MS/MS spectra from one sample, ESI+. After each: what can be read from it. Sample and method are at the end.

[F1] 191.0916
57.034; 98.5 [C3H5O+ (C5H10O4 lost)]
58.037; 3.4
59.049; 4.0 [C3H7O+ (C5H8O4 lost)]
75.044; 100.0 [C3H7O2+ (C5H8O3 lost)]
76.048; 3.6
81.070; 2.3
83.049; 2.5
87.044; 10.2 [C4H7O2+ (C4H8O3 lost)]
101.060; 3.2
105.963; 3.7
116.966; 8.7
117.055; 2.7
128.019; 8.3
130.065; 4.3
131.070; 20.3 [C6H11O3+ (C2H4O2 lost)]
139.982; 19.0
140.030; 8.2
148.977; 2.2
149.023; 16.0
149.080; 11.5 [C6H13O4+ (C2H2O lost)]
150.014; 5.1
151.036; 2.2
154.969; 3.2
166.987; 3.7
167.977; 45.3
168.025; 14.4
168.978; 4.0
191.091; 7.3 [precursor]
Assignment: C8H15O5+; most likely C8H14O5 as [M+H]+. No structure assigned. Confidence 0.78. Eluted at 3.8 min.

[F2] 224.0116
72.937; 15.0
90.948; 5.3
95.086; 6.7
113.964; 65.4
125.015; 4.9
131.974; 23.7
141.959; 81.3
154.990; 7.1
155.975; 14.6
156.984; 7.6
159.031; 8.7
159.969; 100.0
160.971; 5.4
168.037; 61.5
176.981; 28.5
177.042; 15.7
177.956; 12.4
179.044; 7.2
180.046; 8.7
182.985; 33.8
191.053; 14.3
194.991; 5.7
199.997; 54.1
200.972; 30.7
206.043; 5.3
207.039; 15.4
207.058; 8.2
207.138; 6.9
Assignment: Reads as inorganic or metal-containing ion. Confidence 0.80. Eluted at 3.8 min.

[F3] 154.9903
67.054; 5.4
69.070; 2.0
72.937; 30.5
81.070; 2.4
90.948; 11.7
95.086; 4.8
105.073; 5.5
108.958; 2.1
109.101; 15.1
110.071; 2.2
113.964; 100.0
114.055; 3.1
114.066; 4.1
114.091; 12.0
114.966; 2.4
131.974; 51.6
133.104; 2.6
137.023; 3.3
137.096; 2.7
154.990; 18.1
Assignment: Reads as inorganic or metal-containing ion. Confidence 0.80. Eluted at 3.8 min.

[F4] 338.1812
57.034; 5.5 [C3H5O+]
59.049; 100.0 [C3H7O+]
81.070; 3.7
85.065; 3.0
87.044; 3.7
89.060; 43.2 [C4H9O2+]
95.085; 4.2 [C7H11+]
101.060; 7.0 [C5H9O2+]
103.075; 53.2 [C5H11O2+]
117.091; 7.7 [C6H13O2+]
147.102; 19.8 [C7H15O3+ (C7H13NO5 lost)]
161.117; 11.5 [C8H17O3+ (C6H11NO5 lost)]
205.143; 5.7 [C10H21O4+ (C4H7NO4 lost)]
211.006; 7.0
227.000; 4.5
229.016; 5.0
234.021; 7.7
236.036; 4.5
297.983; 6.6
Assignment: Best ion formula, uncertain: C14H28NO8+. This scan alone may not settle the call. Confidence 0.70. Eluted at 3.8 min.

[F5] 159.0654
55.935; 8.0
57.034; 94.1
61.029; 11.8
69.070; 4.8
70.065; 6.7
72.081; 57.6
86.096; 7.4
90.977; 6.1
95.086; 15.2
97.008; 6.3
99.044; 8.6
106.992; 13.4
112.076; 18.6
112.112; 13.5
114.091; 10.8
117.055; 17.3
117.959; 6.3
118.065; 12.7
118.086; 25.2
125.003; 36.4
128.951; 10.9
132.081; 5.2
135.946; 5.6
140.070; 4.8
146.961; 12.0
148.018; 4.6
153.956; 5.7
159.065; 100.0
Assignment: Composition C7H11O4+; not identified further. Eluted at 3.8 min.

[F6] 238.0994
59.049; 2.2 [C3H7O+ (C10H10ClN lost)]
67.054; 3.7 [C5H7+ (C8H10ClNO lost)]
81.069; 2.7 [C6H9+ (C7H8ClNO lost)]
87.044; 6.2
89.059; 4.5
95.086; 3.2 [C7H11+ (C6H6ClNO lost)]
123.080; 2.5 [C8H11O+ (C5H6ClN lost)]
125.015; 37.3 [C7H6Cl+ chlorobenzyl]
133.065; 19.0 [C9H9O+ (C4H8ClN lost)]
134.096; 4.7 [C9H12N+ (C4H5ClO lost)]
152.026; 4.4 [C8H7ClN+ (C5H10O lost)]
153.091; 3.7
163.031; 6.7 [C10H8Cl+ (C3H9NO lost)]
172.977; 2.6
179.062; 32.6 [C11H12Cl+ (C2H5NO lost)]
180.066; 3.2
181.086; 2.7
189.047; 4.5 [C12H10Cl+ (CH7NO lost)]
193.120; 2.3
195.060; 6.5
196.097; 2.3
198.113; 46.1
207.057; 40.0 [C12H12ClO+ (CH5N lost)]
208.060; 4.6
220.089; 44.6 [C13H15ClN+ (H2O lost)]
221.035; 3.5
221.092; 5.7
238.100; 100.0 [precursor]
Assignment: Likely Ketamine, CNC1(c2ccccc2Cl)CCCCC1=O (C13H16ClNO, [M+H]+). Likely class: Benzene and substituted derivatives. Confidence 0.82. Eluted at 3.8 min.
Chance of each structure for C13H16ClNO [M+H]+: 0.82 Ketamine, CNC1(c2ccccc2Cl)CCCCC1=O; 0.05 1-(2-Chloro-N-methylbenzimidoyl)cyclopentanol, CN=C(c1ccccc1Cl)C1(O)CCCC1; 0.04 1-(2-chlorophenyl)-2-methyliminocyclohexan-1-ol, CN=C1CCCCC1(O)c1ccccc1Cl; 0.09 something else

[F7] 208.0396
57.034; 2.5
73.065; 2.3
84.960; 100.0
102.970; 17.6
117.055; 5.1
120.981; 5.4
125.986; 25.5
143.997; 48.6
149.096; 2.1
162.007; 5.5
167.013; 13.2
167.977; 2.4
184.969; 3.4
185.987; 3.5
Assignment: Probably not a sample metabolite as such: calcium adduct ion, CaC7H10N3O2+. Confidence 0.63. Eluted at 3.8 min.

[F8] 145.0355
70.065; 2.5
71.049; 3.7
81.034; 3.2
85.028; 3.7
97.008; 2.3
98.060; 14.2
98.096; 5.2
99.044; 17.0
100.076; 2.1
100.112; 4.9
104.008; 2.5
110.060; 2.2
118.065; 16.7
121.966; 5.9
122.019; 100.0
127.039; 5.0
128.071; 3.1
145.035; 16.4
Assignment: Small ions: 99.044 C5H7O2+. Eluted at 3.8 min.

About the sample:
Organism or sample type: Baboon
Mass spectrometer: Q Exactive
Study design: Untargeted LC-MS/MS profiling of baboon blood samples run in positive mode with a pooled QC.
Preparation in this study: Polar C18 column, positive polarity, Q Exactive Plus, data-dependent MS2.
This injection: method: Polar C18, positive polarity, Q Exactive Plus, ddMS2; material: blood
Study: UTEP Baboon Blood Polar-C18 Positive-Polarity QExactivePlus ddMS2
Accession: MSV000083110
